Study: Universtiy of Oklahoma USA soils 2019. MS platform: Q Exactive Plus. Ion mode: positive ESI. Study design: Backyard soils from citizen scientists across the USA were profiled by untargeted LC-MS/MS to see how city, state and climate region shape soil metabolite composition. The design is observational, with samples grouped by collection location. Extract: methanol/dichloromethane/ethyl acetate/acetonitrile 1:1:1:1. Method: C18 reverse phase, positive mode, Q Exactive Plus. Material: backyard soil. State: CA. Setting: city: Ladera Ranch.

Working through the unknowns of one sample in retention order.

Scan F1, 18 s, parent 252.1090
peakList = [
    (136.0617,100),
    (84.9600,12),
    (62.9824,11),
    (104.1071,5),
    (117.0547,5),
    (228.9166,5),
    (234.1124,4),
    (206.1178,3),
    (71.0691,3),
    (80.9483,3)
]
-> Tentative formulas, best first: C10H14N5O3+ (47% of fragment height). Fragments with one fitting formula: 136.0617 C5H6N5+, 104.1071 C5H14NO+. Commonly read as 136.0617 (protonated adenine), though other structures fit.

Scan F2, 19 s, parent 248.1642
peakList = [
    (84.0812,100,"C5H10N+"),
    (248.1640,43,"precursor"),
    (128.1070,13,"C7H14NO+"),
    (84.9600,10),
    (242.9066,7),
    (224.8961,4),
    (80.9482,4),
    (224.9273,4),
    (150.8961,3)
]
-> C15H22NO2+; most likely C15H21NO2 as [M+H]+. No structure assigned. Confidence 0.89.
Possible structures for C15H21NO2 [M+H]+ (probability): 21% Ethylphenidate, CCOC(=O)C(c1ccccc1)C1CCCCN1; 79% none of these

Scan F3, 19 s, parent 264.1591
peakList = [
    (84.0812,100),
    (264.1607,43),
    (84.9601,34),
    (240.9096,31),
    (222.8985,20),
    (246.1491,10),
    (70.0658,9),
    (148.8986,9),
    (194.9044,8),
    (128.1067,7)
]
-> Mass differences fit H2O to 246.1491. Fragments with one fitting formula: 84.0812 C5H10N+, 70.0658 C4H8N+. Commonly read as 84.0812 (lysine or pipecolate immonium), though other structures fit.

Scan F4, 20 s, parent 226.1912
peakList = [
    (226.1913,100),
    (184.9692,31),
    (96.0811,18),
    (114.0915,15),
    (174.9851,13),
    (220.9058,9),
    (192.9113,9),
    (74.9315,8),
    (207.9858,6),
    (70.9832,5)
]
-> Best ion formula, uncertain: C12H24N3O+. The call may need more than this one scan.

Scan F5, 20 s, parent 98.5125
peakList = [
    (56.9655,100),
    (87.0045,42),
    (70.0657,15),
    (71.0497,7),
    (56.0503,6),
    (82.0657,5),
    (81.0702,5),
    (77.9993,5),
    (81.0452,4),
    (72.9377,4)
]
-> Unknown.

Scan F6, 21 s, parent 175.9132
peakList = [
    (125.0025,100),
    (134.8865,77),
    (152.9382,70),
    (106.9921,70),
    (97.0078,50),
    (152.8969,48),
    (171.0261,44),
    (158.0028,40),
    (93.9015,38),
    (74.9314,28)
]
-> Not annotated.

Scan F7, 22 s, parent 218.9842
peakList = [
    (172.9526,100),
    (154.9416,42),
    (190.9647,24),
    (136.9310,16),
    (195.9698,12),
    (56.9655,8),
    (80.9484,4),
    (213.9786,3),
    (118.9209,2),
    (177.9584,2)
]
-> Reads as inorganic or metal-containing ion. Confidence 0.80.

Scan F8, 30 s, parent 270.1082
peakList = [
    (270.1078,100,"precursor"),
    (242.0765,31,"C9H12N3O5+"),
    (198.0869,14,"C8H12N3O3+"),
    (196.0716,10,"C8H10N3O3+"),
    (84.9602,8),
    (182.0555,8,"C7H8N3O3+"),
    (111.0553,7,"C5H7N2O+"),
    (138.0659,7,"C6H8N3O+"),
    (210.0868,5,"C9H12N3O3+"),
    (69.0452,4,"C3H5N2+")
]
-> C11H16N3O5+; most likely C11H15N3O5 as [M+H]+. No structure assigned. Confidence 0.84.
Possible structures for C11H15N3O5 [M+H]+ (probability): 10% Anaxirone, O=c1n(CC2CO2)c(=O)n(CC2CO2)n1CC1CO1; 90% none of these

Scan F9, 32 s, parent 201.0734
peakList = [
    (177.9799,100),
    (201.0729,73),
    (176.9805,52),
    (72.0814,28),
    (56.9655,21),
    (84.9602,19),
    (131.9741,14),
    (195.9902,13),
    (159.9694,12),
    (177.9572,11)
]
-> Unknown.

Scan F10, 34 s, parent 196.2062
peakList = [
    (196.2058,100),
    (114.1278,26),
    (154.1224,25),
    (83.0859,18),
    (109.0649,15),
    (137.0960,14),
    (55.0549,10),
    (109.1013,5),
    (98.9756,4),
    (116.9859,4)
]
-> [M+H]+ of C13H25N; a weak lead is N,N-Dicyclohexylmethylamine, CN(C1CCCCC1)C1CCCCC1 or something close to it.

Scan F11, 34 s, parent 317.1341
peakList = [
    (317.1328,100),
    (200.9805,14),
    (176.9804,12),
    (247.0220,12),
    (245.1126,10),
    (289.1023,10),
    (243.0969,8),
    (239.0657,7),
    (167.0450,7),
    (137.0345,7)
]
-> Mass differences fit C2H4 to 289.1023.

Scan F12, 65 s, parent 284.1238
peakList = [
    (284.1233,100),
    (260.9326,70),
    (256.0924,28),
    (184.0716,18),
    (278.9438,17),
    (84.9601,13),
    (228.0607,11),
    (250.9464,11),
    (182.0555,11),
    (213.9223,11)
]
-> Mass differences fit C2H4 to 256.0924, C4H8 to 228.0607.

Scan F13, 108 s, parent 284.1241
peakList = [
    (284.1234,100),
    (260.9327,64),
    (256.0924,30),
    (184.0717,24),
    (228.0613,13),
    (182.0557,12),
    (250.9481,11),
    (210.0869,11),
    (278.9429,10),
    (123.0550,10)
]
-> Mass differences fit C2H4 to 256.0924, C4H8 to 228.0613.

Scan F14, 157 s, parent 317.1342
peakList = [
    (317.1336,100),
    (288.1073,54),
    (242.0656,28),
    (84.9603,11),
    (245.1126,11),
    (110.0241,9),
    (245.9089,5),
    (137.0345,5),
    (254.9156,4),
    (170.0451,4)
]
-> Tentative formulas, best first: C13H21N2O7+ (71% of fragment height). If right, neutral C13H20N2O7, [M+H]+. Assuming C13H21N2O7+: assigned ions: 288.1073 C12H18NO7+, 245.1126 C10H17N2O5+, 242.0656 C10H12NO6+, 170.0451 C7H8NO4+, 137.0345 C6H5N2O2+, 110.0241 C5H4NO2+.

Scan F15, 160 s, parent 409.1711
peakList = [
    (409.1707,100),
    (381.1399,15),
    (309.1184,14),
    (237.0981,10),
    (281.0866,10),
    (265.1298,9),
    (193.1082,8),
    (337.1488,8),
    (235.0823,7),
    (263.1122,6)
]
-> Mass differences fit C2H4 to 381.1399.

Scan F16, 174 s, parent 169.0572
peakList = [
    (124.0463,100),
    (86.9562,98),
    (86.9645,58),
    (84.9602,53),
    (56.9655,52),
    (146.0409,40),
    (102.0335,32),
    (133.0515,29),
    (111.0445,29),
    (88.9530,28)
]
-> Unknown.

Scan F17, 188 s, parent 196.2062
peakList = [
    (196.2060,100,"precursor"),
    (114.1279,28,"C7H16N+"),
    (154.1226,19),
    (83.0860,17,"C6H11+"),
    (109.0652,10),
    (55.0550,10,"C4H7+"),
    (137.0960,10),
    (56.9655,5),
    (113.9641,5),
    (109.1015,4,"C8H13+")
]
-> [M+H]+ of C13H25N; a weak lead is N,N-Dicyclohexylmethylamine, CN(C1CCCCC1)C1CCCCC1 or something close to it. Confidence 0.60.
Possible structures for C13H25N [M+H]+ (probability): 26% N,N-Dicyclohexylmethylamine, CN(C1CCCCC1)C1CCCCC1; 74% none of these

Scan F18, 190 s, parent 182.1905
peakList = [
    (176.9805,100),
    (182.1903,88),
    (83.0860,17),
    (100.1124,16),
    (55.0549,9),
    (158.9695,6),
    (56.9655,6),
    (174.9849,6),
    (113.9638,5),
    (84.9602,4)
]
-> Fragments with one fitting formula: 100.1124 C6H14N+, 83.0860 C6H11+, 55.0549 C4H7+.

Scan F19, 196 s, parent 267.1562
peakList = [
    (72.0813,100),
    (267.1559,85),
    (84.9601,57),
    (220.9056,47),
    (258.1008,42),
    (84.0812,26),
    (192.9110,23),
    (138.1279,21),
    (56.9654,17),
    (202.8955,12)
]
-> Fragments with one fitting formula: 84.0812 C5H10N+, 72.0813 C4H10N+. Commonly read as 84.0812 (lysine or pipecolate immonium), though other structures fit.

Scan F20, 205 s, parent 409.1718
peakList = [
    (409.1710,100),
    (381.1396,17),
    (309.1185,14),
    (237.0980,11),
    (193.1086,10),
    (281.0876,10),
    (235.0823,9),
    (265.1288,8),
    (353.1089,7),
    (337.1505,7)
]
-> Tentative formulas, best first: C18H25N4O7+ (100% of fragment height). Mass differences fit C4H8 to 353.1089.

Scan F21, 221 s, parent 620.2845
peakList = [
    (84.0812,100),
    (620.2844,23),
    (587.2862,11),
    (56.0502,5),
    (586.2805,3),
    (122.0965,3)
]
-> Tentative formulas, best first: C35H42NO9+ (88% of fragment height). Fragments with one fitting formula: 84.0812 C5H10N+. Commonly read as 84.0812 (lysine or pipecolate immonium), though other structures fit.

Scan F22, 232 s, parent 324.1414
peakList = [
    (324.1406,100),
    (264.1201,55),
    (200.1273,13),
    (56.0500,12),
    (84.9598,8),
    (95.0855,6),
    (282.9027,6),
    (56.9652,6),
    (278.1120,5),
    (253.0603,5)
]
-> Mass differences fit C2H4O2 to 264.1201. Fragments with one fitting formula: 95.0855 C7H11+, 56.0500 C3H6N+.

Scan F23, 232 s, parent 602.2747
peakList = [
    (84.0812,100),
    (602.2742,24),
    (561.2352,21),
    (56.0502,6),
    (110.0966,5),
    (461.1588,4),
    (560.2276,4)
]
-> Tentative formulas, best first: C35H40NO8+ (88% of fragment height). Fragments with one fitting formula: 84.0812 C5H10N+. Commonly read as 84.0812 (lysine or pipecolate immonium), though other structures fit.

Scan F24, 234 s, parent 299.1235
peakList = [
    (299.1229,100,"precursor"),
    (225.0866,28,"C10H13N2O4+"),
    (121.0396,17,"C6H5N2O+"),
    (267.0969,15,"C12H15N2O5+"),
    (167.0450,14,"C7H7N2O3+"),
    (93.0451,13,"C5H5N2+"),
    (123.0553,13,"C6H7N2O+"),
    (195.0763,11,"C9H11N2O3+"),
    (193.0243,11),
    (149.0344,9,"C7H5N2O2+")
]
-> Best ion formula, uncertain: C13H19N2O6+. Confidence 0.64.
Possible structures for C13H18N2O6 [M+H]+ (probability): 28% CCOC(=O)C12CNC(=O)C(C(=O)OCC)(CNC1=O)C2; 72% none of these

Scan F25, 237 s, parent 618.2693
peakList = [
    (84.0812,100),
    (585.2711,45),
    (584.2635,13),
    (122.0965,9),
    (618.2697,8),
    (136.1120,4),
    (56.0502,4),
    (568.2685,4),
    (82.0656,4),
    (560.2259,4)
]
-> Tentative formulas, best first: C35H40NO9+ (89% of fragment height). Fragments with one fitting formula: 122.0965 C8H12N+, 84.0812 C5H10N+. Commonly read as 84.0812 (lysine or pipecolate immonium), though other structures fit.

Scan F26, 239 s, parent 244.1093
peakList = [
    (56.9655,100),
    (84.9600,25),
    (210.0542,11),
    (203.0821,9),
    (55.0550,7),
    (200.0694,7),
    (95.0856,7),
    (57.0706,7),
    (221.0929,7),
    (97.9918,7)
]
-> Fragments with one fitting formula: 95.0856 C7H11+.

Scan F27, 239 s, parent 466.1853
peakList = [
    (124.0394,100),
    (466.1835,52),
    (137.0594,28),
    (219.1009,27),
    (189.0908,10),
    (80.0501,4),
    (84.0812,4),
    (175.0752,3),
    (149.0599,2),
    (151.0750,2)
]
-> Tentative formulas, best first: C26H28NO7+ (93% of fragment height); C18H32N3O9S+ (93% of fragment height). If right, neutral C26H27NO7, [M+H]+. Assuming C26H28NO7+: assigned ions: 219.1009 C13H15O3+, 189.0908 C12H13O2+, 137.0594 C8H9O2+, 124.0394 C6H6NO2+.

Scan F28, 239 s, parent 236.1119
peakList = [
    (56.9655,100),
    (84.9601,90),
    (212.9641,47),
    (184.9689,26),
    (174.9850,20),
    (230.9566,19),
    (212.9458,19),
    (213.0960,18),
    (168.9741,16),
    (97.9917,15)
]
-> Unknown.

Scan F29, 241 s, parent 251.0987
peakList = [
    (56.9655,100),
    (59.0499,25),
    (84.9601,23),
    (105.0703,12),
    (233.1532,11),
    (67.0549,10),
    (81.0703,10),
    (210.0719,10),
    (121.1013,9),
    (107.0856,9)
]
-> Fragments with one fitting formula: 81.0703 C6H9+.

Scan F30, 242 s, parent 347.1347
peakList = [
    (347.1354,100,"precursor"),
    (150.0662,27,"C7H8N3O+"),
    (98.0239,26,"C4H4NO2+"),
    (248.0657,17),
    (247.0820,13,"C11H11N4O3+"),
    (275.1142,12,"C13H15N4O3+"),
    (319.1040,11,"C14H15N4O5+"),
    (208.1076,11,"C10H14N3O2+"),
    (180.0767,10,"C8H10N3O2+"),
    (107.0606,10,"C6H7N2+")
]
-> C16H19N4O5+; most likely C16H18N4O5 as [M+H]+. No structure assigned. Confidence 0.87.

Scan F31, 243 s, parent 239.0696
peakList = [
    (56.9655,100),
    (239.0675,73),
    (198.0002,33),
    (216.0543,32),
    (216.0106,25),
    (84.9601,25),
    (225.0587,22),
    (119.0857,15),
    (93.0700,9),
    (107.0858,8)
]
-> Fragments with one fitting formula: 119.0857 C9H11+, 93.0700 C7H9+.

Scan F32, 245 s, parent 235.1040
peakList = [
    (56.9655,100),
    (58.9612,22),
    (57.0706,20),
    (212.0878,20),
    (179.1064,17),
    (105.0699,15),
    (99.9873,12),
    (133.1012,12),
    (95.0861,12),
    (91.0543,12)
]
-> Fragments with one fitting formula: 105.0699 C8H9+, 95.0861 C7H11+, 91.0543 C7H7+.

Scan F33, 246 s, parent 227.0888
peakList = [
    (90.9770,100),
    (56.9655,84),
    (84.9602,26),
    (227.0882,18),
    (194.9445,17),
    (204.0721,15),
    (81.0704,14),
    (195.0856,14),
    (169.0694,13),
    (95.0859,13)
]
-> Fragments with one fitting formula: 95.0859 C7H11+, 81.0704 C6H9+.

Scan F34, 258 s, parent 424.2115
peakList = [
    (84.0812,100,"C5H10N+"),
    (424.2108,38,"precursor"),
    (100.0760,27,"C5H10NO+"),
    (56.0502,4,"C3H6N+"),
    (241.0852,4)
]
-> Best ion formula, uncertain: C25H30NO5+. Confidence 0.81.
Possible structures for C25H29NO5 [M+H]+ (probability): 35% COc1cc2c(cc1O)C1CC(CC3CCCCN31)OC(=O)CCc1ccc(cc1)O2; 4% COc1cc2c(cc1O)C1CC(CC3CCCCN31)OC(=O)CCc1ccc(O)c-2c1; 4% COc1ccc2c(c1O)-c1cccc(c1)C(O)CC(=O)OC1CC3CCCCN3C2C1; 57% none of these
